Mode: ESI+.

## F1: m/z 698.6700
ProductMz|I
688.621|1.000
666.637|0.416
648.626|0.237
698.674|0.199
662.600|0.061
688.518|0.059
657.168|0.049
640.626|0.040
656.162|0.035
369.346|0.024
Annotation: Likely inorganic or metal-containing ion. It comes off at 8.3 min.

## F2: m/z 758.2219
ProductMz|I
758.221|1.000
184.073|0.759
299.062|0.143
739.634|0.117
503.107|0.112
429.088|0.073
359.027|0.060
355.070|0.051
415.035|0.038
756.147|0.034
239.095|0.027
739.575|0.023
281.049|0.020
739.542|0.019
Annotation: Likely siloxane background ion. It comes off at 8.7 min.

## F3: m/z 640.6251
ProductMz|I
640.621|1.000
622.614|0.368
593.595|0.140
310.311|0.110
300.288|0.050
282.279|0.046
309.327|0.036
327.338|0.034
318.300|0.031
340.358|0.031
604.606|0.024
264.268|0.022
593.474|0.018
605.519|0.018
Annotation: Tentatively the lipid Cer 40:0;O3 (C40H81NO4, [M+H]+). It comes off at 8.3 min.
Peaks: 640.621 = precursor | 622.614 = C40H80NO3+ loss of H2O | 604.606 = C40H78NO2+ loss of 2 H2O | 340.358 = C22H46NO+ | 318.300 = C18H40NO3+ | 310.311 = C20H40NO+ | 282.279 = C18H36NO+ | 264.268 = C18H34N+

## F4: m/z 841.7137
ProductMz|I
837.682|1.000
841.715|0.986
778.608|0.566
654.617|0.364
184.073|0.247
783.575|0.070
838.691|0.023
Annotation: Ion formula probably C49H98N2O6P+. It comes off at 8.4 min.

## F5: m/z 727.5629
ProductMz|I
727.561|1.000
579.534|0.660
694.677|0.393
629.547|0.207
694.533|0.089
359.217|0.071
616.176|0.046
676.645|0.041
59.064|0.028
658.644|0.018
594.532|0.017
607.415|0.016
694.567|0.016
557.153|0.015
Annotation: Ion formula probably C47H76NaO4+. Another ion of the same compound would help confirm this. It comes off at 8.7 min.

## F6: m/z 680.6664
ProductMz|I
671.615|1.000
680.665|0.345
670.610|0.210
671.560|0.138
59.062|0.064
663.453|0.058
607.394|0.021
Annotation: Likely inorganic or metal-containing ion. It comes off at 8.6 min.

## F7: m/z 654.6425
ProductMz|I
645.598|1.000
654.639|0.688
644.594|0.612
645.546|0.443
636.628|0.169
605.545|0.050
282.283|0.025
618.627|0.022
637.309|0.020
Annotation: Likely inorganic or metal-containing ion. It comes off at 8.6 min.

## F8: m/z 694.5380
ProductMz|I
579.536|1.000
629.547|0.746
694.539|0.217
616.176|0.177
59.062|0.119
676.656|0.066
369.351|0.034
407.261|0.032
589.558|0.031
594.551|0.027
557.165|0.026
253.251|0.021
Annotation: Ion formula probably C37H77NO8P+. This scan alone may not settle the call. It comes off at 8.7 min.

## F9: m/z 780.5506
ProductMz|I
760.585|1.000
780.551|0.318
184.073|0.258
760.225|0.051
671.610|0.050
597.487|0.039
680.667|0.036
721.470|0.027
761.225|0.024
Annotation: Ion formula C42H80NNaO8P+; adduct and structure open. Some main peaks are unassigned, so the spectrum may be mixed. It comes off at 8.6 min.

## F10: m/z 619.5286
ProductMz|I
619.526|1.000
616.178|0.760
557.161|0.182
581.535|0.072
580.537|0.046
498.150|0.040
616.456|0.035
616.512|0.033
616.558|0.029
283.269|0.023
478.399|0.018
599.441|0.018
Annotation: Ion formula C37H72NaO5+; adduct and structure open. Another ion of the same compound would help confirm this. It comes off at 8.5 min.

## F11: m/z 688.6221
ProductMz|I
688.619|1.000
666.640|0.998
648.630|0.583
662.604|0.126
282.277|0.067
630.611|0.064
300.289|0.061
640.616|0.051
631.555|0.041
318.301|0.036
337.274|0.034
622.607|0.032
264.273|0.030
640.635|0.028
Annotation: Ion formula C42H83NNaO4+; adduct and structure open. Another ion of the same compound would help confirm this. It comes off at 8.3 min.

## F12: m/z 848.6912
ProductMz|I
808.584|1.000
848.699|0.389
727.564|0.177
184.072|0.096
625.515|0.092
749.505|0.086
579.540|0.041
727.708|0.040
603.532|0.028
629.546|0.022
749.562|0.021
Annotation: Ion formula probably C49H95NNaO8+. Another ion of the same compound would help confirm this. Some main peaks are unassigned, so the spectrum may be mixed. It comes off at 8.7 min.

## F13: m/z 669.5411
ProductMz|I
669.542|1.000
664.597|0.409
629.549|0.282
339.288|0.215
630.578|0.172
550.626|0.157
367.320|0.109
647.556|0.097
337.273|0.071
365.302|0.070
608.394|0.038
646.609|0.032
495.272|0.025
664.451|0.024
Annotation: Ion formula C41H74NaO5+; adduct and structure open. It comes off at 8.3 min.

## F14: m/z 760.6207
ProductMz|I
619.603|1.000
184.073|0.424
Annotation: Ion formula C43H87NO7P+; adduct and structure open. Class: Glycerophospholipids. It comes off at 8.4 min.
Peaks: 619.603 = C41H79O3+ | 184.073 = C5H15NO4P+

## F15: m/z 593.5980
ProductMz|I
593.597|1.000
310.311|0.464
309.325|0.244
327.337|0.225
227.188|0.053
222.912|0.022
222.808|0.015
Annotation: Likely CCCCCCCCCCCCCCCCCC(=O)NCCNC(=O)CCCCCCCCCCCCCCCCC or a close isomer (C38H76N2O2, [M+H]+). Class: Fatty Acyls. It comes off at 8.3 min.
Possible structures for C38H76N2O2 [M+H]+ (probability): CCCCCCCCCCCCCCCCCC(=O)NCCNC(=O)CCCCCCCCCCCCCCCCC 0.74 | none of these 0.26
Peaks: 593.597 = precursor | 327.337 = C20H43N2O+ | 310.311 = C20H40NO+ | 309.325 = C20H41N2+

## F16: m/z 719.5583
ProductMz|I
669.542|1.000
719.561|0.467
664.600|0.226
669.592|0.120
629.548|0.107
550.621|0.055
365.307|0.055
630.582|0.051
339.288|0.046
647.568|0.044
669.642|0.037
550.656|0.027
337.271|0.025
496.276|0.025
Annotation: Ion formula probably C45H76NaO5+. It comes off at 8.3 min.
Peaks: 719.561 = precursor | 669.542 = C41H74NaO5+ loss of C4H2 | 365.307 = C23H41O3+

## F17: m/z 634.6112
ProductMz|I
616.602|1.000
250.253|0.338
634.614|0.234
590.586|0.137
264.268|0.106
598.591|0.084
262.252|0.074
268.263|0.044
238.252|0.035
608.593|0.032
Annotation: C41H80NO3+; most likely C41H79NO3 as [M+H]+. No structure assigned. Class: Sphingolipids. It comes off at 8.3 min.
Peaks: 634.614 = precursor | 616.602 = C41H78NO2+ loss of H2O | 598.591 = C41H76NO+ loss of 2 H2O | 590.586 = C39H76NO2+ loss of C2H4O | 268.263 = C17H34NO+ | 264.268 = C18H34N+ | 262.252 = C18H32N+ | 250.253 = C17H32N+

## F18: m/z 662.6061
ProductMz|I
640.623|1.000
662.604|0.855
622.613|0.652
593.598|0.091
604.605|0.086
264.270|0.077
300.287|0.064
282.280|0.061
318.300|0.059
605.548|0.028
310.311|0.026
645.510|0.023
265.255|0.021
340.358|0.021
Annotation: Ion formula C40H81NNaO4+; adduct and structure open. Another ion of the same compound would help confirm this. It comes off at 8.3 min.

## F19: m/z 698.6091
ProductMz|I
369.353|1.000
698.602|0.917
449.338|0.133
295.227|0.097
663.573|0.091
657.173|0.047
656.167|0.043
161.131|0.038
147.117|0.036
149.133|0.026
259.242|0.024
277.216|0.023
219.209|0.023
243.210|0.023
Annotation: Candidate ion formulas, none certain: C45H80NO4+, score 0.70. Under C45H80NO4+: fragment formulas: 663.573 C45H75O3+, 369.353 C27H45+, 295.227 C18H31O3+. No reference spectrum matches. It comes off at 8.6 min.

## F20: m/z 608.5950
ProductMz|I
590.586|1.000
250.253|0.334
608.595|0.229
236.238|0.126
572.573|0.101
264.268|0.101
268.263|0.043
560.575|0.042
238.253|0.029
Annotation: Tentatively the lipid Cer 39:1;O2 (C39H77NO3, [M+H]+). It comes off at 8.3 min.
Peaks: 608.595 = precursor | 590.586 = C39H76NO2+ loss of H2O | 560.575 = C38H74NO+ loss of CH4O2 | 268.263 = C17H34NO+ | 264.268 = C18H34N+ | 250.253 = C17H32N+ | 236.238 = C16H30N+

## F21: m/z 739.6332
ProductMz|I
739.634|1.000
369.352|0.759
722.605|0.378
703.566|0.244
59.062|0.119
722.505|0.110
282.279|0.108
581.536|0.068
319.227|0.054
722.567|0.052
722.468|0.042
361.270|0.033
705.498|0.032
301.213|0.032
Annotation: Ion formula probably C47H83N2O4+. Another ion of the same compound would help confirm this. It comes off at 8.6 min.
Peaks: 739.634 = precursor | 369.352 = C27H45+ | 319.227 = C20H31O3+ | 301.213 = C15H29N2O4+ | 282.279 = C18H36NO+

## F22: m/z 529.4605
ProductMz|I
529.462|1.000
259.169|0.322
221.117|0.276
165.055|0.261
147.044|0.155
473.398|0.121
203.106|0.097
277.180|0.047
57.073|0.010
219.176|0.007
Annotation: [M+H]+ of C35H60O3; a weak lead is CCCCCCCCCCCCCCCCCCOC(=O)C=Cc1cc(C(C)(C)C)c(O)c(C(C)(C)C)c1 or something close to it. It comes off at 8.5 min.
Possible structures for C35H60O3 [M+H]+ (probability): CCCCCCCCCCCCCCCCCCOC(=O)C=Cc1cc(C(C)(C)C)c(O)c(C(C)(C)C)c1 0.67 | none of these 0.33
Peaks: 529.462 = precursor | 473.398 = C31H53O3+ loss of C4H8 | 277.180 = C17H25O3+ | 259.169 = C17H23O2+ | 221.117 = C13H17O3+ | 203.106 = C13H15O2+ | 165.055 = C9H9O3+ | 147.044 = C9H7O2+

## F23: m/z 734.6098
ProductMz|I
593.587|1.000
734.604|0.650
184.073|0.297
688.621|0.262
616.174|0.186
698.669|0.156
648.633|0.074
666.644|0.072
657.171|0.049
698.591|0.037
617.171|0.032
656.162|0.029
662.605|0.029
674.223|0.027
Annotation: Ion formula C41H85NO7P+; adduct and structure open. Class: Glycerophospholipids. This scan alone may not settle the call. It comes off at 8.3 min.
Peaks: 734.604 = precursor | 593.587 = C39H77O3+ | 184.073 = C5H15NO4P+

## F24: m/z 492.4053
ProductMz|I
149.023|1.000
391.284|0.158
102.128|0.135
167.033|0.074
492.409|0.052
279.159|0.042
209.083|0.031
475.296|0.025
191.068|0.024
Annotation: C30H54NO4+; most likely C30H50O4 as [M+NH4]+. No structure assigned. This scan alone may not settle the call. It comes off at 8.7 min.
Peaks: 492.409 = precursor | 391.284 = C24H39O4+ | 279.159 = C16H23O4+ | 167.033 = C8H7O4+ | 149.023 = C8H5O3+

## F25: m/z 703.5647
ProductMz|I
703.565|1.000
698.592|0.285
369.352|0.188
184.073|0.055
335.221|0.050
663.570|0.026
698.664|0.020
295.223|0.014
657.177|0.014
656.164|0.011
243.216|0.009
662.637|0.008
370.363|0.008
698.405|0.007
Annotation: Ion formula probably C45H76NaO4+. Class: Steroids and steroid derivatives. It comes off at 8.6 min.
Peaks: 703.565 = precursor | 369.352 = C27H45+ | 184.073 = C9H12O4+•

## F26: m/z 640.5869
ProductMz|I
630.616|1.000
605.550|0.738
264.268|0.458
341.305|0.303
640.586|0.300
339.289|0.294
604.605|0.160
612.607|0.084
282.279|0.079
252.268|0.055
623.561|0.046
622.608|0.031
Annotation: Ion formula C39H78NO5+; adduct and structure open. Class: Glycerolipids. It comes off at 8.5 min.
Peaks: 640.586 = precursor | 623.561 = C39H75O5+ loss of NH3 | 605.550 = C39H73O4+ loss of H2O + NH3 | 341.305 = C21H41O3+ | 339.289 = C21H39O3+ | 282.279 = C18H36NO+ | 264.268 = C18H34N+ | 252.268 = C17H34N+

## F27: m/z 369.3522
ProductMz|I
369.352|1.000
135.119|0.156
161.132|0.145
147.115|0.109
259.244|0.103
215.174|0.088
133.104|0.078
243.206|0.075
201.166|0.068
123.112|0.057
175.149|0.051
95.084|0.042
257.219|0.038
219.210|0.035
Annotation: Ion formula C27H45+; adduct and structure open. Possibly formed in the source. It comes off at 8.6 min.

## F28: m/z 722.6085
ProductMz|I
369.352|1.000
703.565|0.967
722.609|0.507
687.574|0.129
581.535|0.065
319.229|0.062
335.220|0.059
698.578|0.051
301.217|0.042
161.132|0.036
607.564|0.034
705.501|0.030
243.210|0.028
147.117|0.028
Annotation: C47H80NO4+; most likely C47H76O4 as [M+NH4]+. No structure assigned. Class: Steroids and steroid derivatives. It comes off at 8.6 min.
Peaks: 722.609 = precursor | 687.574 = C47H75O3+ loss of H2O + NH3 | 369.352 = C27H45+ | 319.229 = C20H31O3+ | 301.217 = C20H29O2+

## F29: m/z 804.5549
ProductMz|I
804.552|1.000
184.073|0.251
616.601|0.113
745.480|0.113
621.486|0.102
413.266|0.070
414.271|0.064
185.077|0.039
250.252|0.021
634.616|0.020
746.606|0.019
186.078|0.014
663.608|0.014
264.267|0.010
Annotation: Ion formula probably C44H80NNaO8P+. It comes off at 8.4 min.
Peaks: 804.552 = precursor | 745.480 = C41H71NaO8P+ loss of C3H9N | 634.616 = C41H80NO3+ | 264.267 = C16H35NNa+

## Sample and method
Organism or sample type: Mus musculus
Material: plasma
Time: 10 months
Treatment: maternal control diet plus BPA
Data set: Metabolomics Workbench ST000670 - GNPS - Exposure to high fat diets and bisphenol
